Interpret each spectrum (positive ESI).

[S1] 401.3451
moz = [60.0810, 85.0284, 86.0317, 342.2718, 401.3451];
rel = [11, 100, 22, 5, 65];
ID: Composition C23H46NO4+; not identified further. Likely class: Fatty Acyls. What was isolated is the M+1 isotope of that ion. Confidence 0.92. It comes off at 175 s.

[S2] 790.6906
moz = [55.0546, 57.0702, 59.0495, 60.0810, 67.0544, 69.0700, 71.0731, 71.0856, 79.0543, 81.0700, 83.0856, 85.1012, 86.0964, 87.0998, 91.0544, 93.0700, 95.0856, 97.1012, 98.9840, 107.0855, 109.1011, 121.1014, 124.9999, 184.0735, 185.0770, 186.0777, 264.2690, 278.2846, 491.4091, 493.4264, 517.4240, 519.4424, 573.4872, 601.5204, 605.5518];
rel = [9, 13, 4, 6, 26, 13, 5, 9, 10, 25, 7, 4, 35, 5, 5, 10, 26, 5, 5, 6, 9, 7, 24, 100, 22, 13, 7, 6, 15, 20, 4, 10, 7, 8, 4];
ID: By mass alone: 121.1014 C9H13+, 109.1011 C8H13+, 107.0855 C8H11+, 95.0856 C7H11+, 93.0700 C7H9+, 86.0964 C5H12N+, 83.0856 C6H11+, 81.0700 C6H9+, 79.0543 C6H7+, 71.0856 C5H11+, 69.0700 C5H9+, 67.0544 C5H7+, 60.0810 C3H10N+, 57.0702 C4H9+, 55.0546 C4H7+. No formula scored well. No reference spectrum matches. It comes off at 245 s.

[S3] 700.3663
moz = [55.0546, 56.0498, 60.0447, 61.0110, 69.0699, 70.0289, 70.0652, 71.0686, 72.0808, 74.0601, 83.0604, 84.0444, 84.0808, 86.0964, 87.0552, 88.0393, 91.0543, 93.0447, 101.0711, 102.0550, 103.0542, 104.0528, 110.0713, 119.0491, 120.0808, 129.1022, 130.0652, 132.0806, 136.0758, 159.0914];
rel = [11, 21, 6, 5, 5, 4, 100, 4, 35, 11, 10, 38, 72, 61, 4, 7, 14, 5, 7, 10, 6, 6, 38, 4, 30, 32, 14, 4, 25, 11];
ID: By mass alone: 159.0914 C10H11N2+, 136.0758 C8H10NO+, 130.0652 C9H8N+, 129.1022 C6H13N2O+, 120.0808 C8H10N+, 110.0713 C5H8N3+, 103.0542 C8H7+, 102.0550 C4H8NO2+, 101.0711 C4H9N2O+, 91.0543 C7H7+, 88.0393 C3H6NO2+, 86.0964 C5H12N+, 84.0808 C5H10N+, 84.0444 C4H6NO+, 83.0604 C4H7N2+, 74.0601 C3H8NO+, 72.0808 C4H10N+, 70.0652 C4H8N+, 69.0699 C5H9+, 60.0447 C2H6NO+, 56.0498 C3H6N+, 55.0546 C4H7+. Possible markers: 136.0758 (tyrosine immonium), 120.0808 (phenylalanine immonium), 110.0713 (histidine immonium). No formula scored well. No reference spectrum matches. It comes off at 151 s.

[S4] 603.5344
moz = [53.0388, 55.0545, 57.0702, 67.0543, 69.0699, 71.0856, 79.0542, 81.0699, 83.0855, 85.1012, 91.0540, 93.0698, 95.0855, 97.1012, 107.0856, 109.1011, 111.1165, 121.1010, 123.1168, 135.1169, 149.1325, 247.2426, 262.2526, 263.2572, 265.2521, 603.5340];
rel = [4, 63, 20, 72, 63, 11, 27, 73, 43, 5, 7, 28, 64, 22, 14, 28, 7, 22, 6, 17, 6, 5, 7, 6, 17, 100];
label = ["C4H5+", "C4H7+", "C4H9+", "C5H7+", "C5H9+", "C5H11+", "C6H7+", "C6H9+", "C6H11+", "C6H13+", "C7H7+", "C7H9+", "C7H11+", "C7H13+", "C8H11+", "C8H13+", "C8H15+", "C9H13+", "C9H15+", "C10H15+", "C11H17+", "C18H31+", "", "", "C18H33O+", "C39H71O4+ (precursor)"]
ID: C39H71O4+; most likely C39H72O5 as [M+H-H2O]+. No structure assigned. Likely class: Glycerolipids. Confidence 0.89. It comes off at 282 s.

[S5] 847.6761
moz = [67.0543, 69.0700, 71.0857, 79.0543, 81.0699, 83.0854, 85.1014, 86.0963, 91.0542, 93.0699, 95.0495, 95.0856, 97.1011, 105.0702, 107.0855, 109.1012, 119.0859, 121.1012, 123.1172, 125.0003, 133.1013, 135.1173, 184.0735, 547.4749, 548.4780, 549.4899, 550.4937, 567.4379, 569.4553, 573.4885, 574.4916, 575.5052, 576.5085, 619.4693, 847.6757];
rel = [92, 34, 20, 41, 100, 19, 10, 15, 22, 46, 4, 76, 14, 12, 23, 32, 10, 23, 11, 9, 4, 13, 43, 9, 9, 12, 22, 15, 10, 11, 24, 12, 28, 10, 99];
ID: By mass alone: 135.1173 C10H15+, 123.1172 C9H15+, 121.1012 C9H13+, 119.0859 C9H11+, 109.1012 C8H13+, 107.0855 C8H11+, 105.0702 C8H9+, 97.1011 C7H13+, 95.0856 C7H11+, 93.0699 C7H9+, 91.0542 C7H7+, 86.0963 C5H12N+, 85.1014 C6H13+, 83.0854 C6H11+, 81.0699 C6H9+, 79.0543 C6H7+, 71.0857 C5H11+, 69.0700 C5H9+, 67.0543 C5H7+. Possible markers: 91.0542 (benzyl or tropylium). No formula scored well. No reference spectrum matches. It comes off at 262 s.

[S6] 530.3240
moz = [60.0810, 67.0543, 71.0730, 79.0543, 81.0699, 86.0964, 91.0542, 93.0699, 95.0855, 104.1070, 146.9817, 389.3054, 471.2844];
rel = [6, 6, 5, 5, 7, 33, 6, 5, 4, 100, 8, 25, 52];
label = ["C3H10N+", "C5H7+", "", "C6H7+", "C6H9+", "C5H12N+", "C7H7+", "C7H9+", "C7H11+", "C5H14NO+", "", "C25H41O3+", ""]
ID: A weak lead: LPE 22:4, C27H48NO7P, [M+H]+. Confidence 0.58. It comes off at 178 s.

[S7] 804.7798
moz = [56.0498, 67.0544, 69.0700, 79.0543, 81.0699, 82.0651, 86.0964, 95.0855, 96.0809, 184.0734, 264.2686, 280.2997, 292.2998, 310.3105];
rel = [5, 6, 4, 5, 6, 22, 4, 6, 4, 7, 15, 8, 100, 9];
label = ["C3H6N+", "C5H7+", "C5H9+", "C6H7+", "C6H9+", "C5H8N+", "C5H12N+", "C7H11+", "C6H10N+", "", "C18H34N+", "C19H38N+", "C20H38N+", "C20H40NO+"]
ID: Best ion formula, uncertain: C52H102NO4+. This scan alone may not settle the call. Confidence 0.73. It comes off at 268 s.

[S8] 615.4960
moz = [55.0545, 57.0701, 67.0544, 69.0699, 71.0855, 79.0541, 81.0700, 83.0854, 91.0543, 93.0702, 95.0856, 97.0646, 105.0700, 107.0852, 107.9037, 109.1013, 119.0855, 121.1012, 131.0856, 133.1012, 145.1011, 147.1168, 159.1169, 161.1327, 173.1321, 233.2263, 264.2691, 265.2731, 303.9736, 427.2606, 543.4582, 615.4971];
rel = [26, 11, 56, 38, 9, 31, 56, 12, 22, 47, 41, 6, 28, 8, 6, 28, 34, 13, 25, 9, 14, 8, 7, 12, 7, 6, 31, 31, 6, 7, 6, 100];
label = ["C4H7+", "C4H9+", "C5H7+", "C5H9+", "C5H11+", "C6H7+", "C6H9+", "C6H11+", "C7H7+", "C7H9+", "C7H11+", "C6H9O+", "C8H9+", "C8H11+", "", "C8H13+", "C9H11+", "C9H13+", "C10H11+", "C10H13+", "C11H13+", "C11H15+", "C12H15+", "C12H17+", "C13H17+", "C17H29+", "", "", "", "", "", "C39H67O5+ (precursor)"]
ID: C39H67O5+; most likely C39H66O5 as [M+H]+. No structure assigned. Likely class: Glycerolipids. Confidence 0.89. It comes off at 223 s.

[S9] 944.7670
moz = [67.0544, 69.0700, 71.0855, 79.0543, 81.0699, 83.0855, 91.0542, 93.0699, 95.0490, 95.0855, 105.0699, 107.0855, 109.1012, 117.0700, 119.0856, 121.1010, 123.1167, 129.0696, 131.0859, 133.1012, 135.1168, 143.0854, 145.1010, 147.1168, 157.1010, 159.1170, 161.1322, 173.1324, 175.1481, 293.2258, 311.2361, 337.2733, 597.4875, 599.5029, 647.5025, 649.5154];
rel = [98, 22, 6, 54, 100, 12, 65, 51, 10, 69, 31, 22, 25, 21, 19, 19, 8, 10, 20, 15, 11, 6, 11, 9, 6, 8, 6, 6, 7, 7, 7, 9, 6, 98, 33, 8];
label = ["C5H7+", "C5H9+", "C5H11+", "C6H7+", "C6H9+", "C6H11+", "C7H7+", "C7H9+", "C6H7O+", "C7H11+", "C8H9+", "C8H11+", "C8H13+", "C9H9+", "C9H11+", "C9H13+", "C9H15+", "C10H9+", "C10H11+", "C10H13+", "C10H15+", "C11H11+", "C11H13+", "C11H15+", "C12H13+", "C12H15+", "C12H17+", "C13H17+", "C13H19+", "C22H29+", "C22H31O+", "C21H37O3+", "C39H65O4+", "", "", "C41H70NaO4+"]
ID: Best ion formula, uncertain: C59H103NNaO6+. Another ion of the same compound would help confirm this. Confidence 0.76. It comes off at 286 s.

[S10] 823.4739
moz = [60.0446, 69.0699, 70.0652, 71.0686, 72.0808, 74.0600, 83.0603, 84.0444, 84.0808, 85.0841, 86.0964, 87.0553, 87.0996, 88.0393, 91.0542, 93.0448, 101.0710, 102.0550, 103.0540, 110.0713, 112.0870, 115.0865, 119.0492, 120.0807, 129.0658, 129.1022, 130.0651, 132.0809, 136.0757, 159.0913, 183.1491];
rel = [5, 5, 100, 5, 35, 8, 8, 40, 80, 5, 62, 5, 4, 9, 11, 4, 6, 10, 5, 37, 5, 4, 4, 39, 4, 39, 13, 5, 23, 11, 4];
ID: By mass alone: 159.0913 C10H11N2+, 136.0757 C8H10NO+, 130.0651 C9H8N+, 129.1022 C6H13N2O+, 120.0807 C8H10N+, 112.0870 C5H10N3+, 110.0713 C5H8N3+, 103.0540 C8H7+, 102.0550 C4H8NO2+, 101.0710 C4H9N2O+, 91.0542 C7H7+, 88.0393 C3H6NO2+, 86.0964 C5H12N+, 84.0808 C5H10N+, 84.0444 C4H6NO+, 83.0603 C4H7N2+, 74.0600 C3H8NO+, 72.0808 C4H10N+, 70.0652 C4H8N+, 69.0699 C5H9+. Possible markers: 136.0757 (tyrosine immonium), 120.0807 (phenylalanine immonium), 110.0713 (histidine immonium). No formula scored well. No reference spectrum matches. It comes off at 152 s.

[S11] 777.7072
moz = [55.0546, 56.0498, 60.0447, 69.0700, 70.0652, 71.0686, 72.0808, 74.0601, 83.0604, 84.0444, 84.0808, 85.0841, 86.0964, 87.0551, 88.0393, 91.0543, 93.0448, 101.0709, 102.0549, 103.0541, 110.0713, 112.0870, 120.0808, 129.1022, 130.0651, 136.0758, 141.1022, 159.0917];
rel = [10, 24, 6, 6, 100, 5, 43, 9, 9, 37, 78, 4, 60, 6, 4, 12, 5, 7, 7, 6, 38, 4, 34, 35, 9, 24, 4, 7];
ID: By mass alone: 159.0917 C10H11N2+, 136.0758 C8H10NO+, 130.0651 C9H8N+, 129.1022 C6H13N2O+, 120.0808 C8H10N+, 110.0713 C5H8N3+, 103.0541 C8H7+, 102.0549 C4H8NO2+, 101.0709 C4H9N2O+, 93.0448 C5H5N2+, 91.0543 C7H7+, 87.0551 C3H7N2O+, 86.0964 C5H12N+, 84.0808 C5H10N+, 84.0444 C4H6NO+, 83.0604 C4H7N2+, 74.0601 C3H8NO+, 72.0808 C4H10N+, 70.0652 C4H8N+, 69.0700 C5H9+, 60.0447 C2H6NO+, 56.0498 C3H6N+, 55.0546 C4H7+. Possible markers: 136.0758 (tyrosine immonium), 120.0808 (phenylalanine immonium), 110.0713 (histidine immonium). No formula scored well. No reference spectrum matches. It comes off at 149 s.

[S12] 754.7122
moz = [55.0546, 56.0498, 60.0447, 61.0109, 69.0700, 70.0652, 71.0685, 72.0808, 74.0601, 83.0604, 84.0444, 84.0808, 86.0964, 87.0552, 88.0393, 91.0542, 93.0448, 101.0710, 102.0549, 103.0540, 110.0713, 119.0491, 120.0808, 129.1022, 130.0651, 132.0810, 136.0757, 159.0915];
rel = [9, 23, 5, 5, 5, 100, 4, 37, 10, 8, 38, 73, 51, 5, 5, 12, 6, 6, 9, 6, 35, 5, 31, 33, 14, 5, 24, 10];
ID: By mass alone: 159.0915 C10H11N2+, 136.0757 C8H10NO+, 132.0810 C9H10N+, 130.0651 C9H8N+, 129.1022 C6H13N2O+, 120.0808 C8H10N+, 110.0713 C5H8N3+, 103.0540 C8H7+, 102.0549 C4H8NO2+, 101.0710 C4H9N2O+, 93.0448 C5H5N2+, 91.0542 C7H7+, 86.0964 C5H12N+, 84.0808 C5H10N+, 84.0444 C4H6NO+, 83.0604 C4H7N2+, 74.0601 C3H8NO+, 72.0808 C4H10N+, 70.0652 C4H8N+, 60.0447 C2H6NO+, 56.0498 C3H6N+, 55.0546 C4H7+. Possible markers: 136.0757 (tyrosine immonium), 120.0808 (phenylalanine immonium), 110.0713 (histidine immonium). No formula scored well. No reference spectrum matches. It comes off at 152 s.

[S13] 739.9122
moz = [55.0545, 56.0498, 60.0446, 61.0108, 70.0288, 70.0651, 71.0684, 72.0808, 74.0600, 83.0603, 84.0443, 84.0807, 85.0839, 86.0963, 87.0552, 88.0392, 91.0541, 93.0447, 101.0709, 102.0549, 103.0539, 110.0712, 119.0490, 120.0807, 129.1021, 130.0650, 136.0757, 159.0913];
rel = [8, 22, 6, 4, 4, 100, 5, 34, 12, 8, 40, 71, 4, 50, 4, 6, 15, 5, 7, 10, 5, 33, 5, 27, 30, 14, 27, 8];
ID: By mass alone: 159.0913 C10H11N2+, 136.0757 C8H10NO+, 130.0650 C9H8N+, 129.1021 C6H13N2O+, 120.0807 C8H10N+, 110.0712 C5H8N3+, 103.0539 C8H7+, 102.0549 C4H8NO2+, 101.0709 C4H9N2O+, 91.0541 C7H7+, 88.0392 C3H6NO2+, 86.0963 C5H12N+, 84.0807 C5H10N+, 84.0443 C4H6NO+, 83.0603 C4H7N2+, 74.0600 C3H8NO+, 72.0808 C4H10N+, 70.0651 C4H8N+, 60.0446 C2H6NO+, 56.0498 C3H6N+, 55.0545 C4H7+. Possible markers: 136.0757 (tyrosine immonium), 120.0807 (phenylalanine immonium), 110.0712 (histidine immonium). No formula scored well. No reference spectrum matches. It comes off at 152 s.

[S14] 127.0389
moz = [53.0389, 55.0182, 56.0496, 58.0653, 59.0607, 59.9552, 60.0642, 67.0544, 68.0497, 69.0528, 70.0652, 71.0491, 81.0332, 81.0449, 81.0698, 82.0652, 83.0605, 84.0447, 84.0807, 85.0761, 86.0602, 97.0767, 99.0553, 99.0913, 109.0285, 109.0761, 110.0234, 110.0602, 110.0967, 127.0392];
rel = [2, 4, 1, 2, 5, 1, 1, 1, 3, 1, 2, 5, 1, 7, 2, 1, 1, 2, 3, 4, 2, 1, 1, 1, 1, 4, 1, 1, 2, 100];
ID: Precursor loses H2O to 109.0285, CH2O2 to 81.0332, C2H2O3 to 53.0389. By mass alone: 109.0285 C6H5O2+, 81.0449 C4H5N2+, 81.0332 C5H5O+, 71.0491 C4H7O+, 67.0544 C5H7+, 55.0182 C3H3O+, 53.0389 C4H5+. No formula scored well. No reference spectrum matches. It comes off at 230 s.

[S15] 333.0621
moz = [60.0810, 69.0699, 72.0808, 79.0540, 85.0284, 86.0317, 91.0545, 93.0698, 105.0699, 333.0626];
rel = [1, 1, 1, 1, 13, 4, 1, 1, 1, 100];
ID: By mass alone: 85.0284 C4H5O2+, 72.0808 C4H10N+, 60.0810 C3H10N+. Possible markers: 85.0284 (the acylcarnitine marker). No formula scored well. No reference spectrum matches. It comes off at 150 s.

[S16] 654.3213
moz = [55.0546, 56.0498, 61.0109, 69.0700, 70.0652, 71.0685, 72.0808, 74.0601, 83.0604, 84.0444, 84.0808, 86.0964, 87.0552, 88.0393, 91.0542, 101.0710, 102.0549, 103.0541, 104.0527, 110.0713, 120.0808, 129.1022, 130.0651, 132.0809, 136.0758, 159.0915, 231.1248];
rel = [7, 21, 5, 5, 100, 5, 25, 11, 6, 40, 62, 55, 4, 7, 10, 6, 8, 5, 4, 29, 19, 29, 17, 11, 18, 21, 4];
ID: By mass alone: 159.0915 C10H11N2+, 136.0758 C8H10NO+, 132.0809 C9H10N+, 130.0651 C9H8N+, 129.1022 C6H13N2O+, 120.0808 C8H10N+, 110.0713 C5H8N3+, 102.0549 C4H8NO2+, 101.0710 C4H9N2O+, 91.0542 C7H7+, 88.0393 C3H6NO2+, 86.0964 C5H12N+, 84.0808 C5H10N+, 84.0444 C4H6NO+, 83.0604 C4H7N2+, 74.0601 C3H8NO+, 72.0808 C4H10N+, 70.0652 C4H8N+, 69.0700 C5H9+, 56.0498 C3H6N+, 55.0546 C4H7+. Possible markers: 159.0915 (tryptophan immonium), 136.0758 (tyrosine immonium), 130.0651 (indole methylene). No formula scored well. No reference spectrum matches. It comes off at 151 s.

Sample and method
Source: Mus musculus
Mass spectrometer: Q Exactive
Preparation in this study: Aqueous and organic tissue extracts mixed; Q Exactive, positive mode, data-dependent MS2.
Extract: aqueous and organic extracts mixed
Material: oesophagus tissue
Method: Q Exactive, positive mode, ddMS2
Study: Mice GIMap Oesophagus Positive
